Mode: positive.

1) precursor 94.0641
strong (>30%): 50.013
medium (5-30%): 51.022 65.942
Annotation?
Composition C6H8N+; not identified further. This scan alone may not settle the call. Much of the strong signal is not assigned to this ion. Retention 69 s.

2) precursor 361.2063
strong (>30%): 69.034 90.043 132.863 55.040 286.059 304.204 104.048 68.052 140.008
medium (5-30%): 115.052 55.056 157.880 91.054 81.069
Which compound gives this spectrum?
Fragments with one fitting formula: 91.054 C7H7+, 55.056 C4H7+. Possible markers: 91.054 (benzyl or tropylium). No formula scored well. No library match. Retention 89 s.

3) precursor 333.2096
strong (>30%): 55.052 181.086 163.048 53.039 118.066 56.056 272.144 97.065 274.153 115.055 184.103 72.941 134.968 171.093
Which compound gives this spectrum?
Fragments with one fitting formula: 53.039 C4H5+. No formula scored well. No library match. Retention 91 s.

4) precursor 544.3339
strong (>30%): 72.080 [C4H10N+] 104.106 [C5H14NO+] 55.053 [C4H7+] 86.097 [C5H12N+] 60.079 [C3H10N+] 86.059 [C4H8NO+] 71.072
medium (5-30%): 83.084 [C6H11+] 70.071 58.066 [C3H8N+] 67.054 [C5H7+] 69.067 61.085 69.031 [C2H6NaO+]
Best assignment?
Best ion formula, uncertain: C26H52NNaO7P+. Likely class: Glycerophospholipids. Estimated probability 0.59. Retention 97 s.

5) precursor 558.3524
strong (>30%): 104.106 [C5H14NO+] 55.054 [C4H7+] 86.096 [C5H12N+]
medium (5-30%): 57.033 [C3H5O+] 69.069 [C5H9+] 95.083 60.080 [C3H10N+] 71.072 71.086 [C5H11+] 83.083 105.110 57.069 [C4H9+] 93.069 [C7H9+] 67.055 [C5H7+]
Annotation?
Tentatively the lipid LPC 19:1 (C27H54NO7P, [M+Na]+). Estimated probability 0.71. Retention 131 s.

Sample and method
Organism or sample type: Antarctic bacteria
Mass spectrometer: Agilent QTOF
Medium: ES
Treatment: lipopolysaccharide (LPS)
Data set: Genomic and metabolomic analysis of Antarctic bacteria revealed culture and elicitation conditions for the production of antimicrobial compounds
